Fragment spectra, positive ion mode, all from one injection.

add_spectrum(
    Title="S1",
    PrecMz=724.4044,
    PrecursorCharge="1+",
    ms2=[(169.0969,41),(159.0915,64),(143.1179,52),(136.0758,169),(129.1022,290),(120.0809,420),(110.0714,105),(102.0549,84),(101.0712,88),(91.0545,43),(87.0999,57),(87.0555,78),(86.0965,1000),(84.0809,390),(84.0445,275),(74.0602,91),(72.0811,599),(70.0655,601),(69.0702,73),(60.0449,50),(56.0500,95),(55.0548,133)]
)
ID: Unassigned. Eluted at 123 s.

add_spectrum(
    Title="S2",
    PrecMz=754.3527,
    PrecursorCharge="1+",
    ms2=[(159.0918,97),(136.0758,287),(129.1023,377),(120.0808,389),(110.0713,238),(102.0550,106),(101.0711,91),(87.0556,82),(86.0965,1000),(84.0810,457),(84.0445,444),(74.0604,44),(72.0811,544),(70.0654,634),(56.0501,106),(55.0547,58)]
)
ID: No confident match or formula. Eluted at 125 s.

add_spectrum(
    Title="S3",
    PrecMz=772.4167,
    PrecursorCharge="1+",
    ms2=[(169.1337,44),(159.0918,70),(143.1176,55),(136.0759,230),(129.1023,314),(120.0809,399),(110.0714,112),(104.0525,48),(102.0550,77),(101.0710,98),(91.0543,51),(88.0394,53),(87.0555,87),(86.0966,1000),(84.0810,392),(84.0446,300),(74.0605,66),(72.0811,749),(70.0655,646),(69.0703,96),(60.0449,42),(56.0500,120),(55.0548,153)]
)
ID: Not annotated. Eluted at 126 s.

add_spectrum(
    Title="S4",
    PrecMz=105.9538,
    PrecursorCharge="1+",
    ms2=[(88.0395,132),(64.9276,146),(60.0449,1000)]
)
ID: Not annotated. Eluted at 140 s.

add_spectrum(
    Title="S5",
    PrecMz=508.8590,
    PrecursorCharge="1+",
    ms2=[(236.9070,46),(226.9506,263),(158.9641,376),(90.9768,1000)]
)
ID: Likely inorganic or metal-containing ion. Estimated probability 0.80. Eluted at 146 s.

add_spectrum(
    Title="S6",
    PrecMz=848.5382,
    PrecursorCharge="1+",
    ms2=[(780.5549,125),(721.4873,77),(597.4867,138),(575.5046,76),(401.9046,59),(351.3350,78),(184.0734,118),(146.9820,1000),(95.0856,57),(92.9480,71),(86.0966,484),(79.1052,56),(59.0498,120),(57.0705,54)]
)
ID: Unknown. Eluted at 154 s.

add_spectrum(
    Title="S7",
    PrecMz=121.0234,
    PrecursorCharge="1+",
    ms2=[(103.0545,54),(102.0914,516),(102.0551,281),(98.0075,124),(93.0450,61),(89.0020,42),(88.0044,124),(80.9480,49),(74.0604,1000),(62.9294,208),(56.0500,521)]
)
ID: Unknown. Eluted at 358 s.

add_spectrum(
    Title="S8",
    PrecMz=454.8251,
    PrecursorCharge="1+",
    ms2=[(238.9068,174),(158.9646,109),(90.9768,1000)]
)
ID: Likely inorganic or metal-containing ion. Estimated probability 0.80. Eluted at 358 s.

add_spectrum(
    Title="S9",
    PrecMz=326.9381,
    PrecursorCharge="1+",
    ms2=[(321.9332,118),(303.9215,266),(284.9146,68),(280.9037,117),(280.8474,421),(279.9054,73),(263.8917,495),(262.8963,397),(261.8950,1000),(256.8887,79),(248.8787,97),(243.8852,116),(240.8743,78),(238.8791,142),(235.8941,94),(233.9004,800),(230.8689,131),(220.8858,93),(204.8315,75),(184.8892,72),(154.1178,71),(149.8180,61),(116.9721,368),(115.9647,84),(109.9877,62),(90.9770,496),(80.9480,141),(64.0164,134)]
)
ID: Likely inorganic or metal-containing ion. Estimated probability 0.80. Eluted at 359 s.

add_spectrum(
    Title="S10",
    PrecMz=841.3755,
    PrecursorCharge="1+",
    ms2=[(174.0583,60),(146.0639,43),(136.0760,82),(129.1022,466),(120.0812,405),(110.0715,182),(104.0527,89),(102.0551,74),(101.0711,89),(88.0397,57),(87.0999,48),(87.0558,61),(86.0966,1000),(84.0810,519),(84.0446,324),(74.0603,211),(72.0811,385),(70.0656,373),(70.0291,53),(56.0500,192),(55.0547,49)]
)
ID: Unknown. Eluted at 372 s.
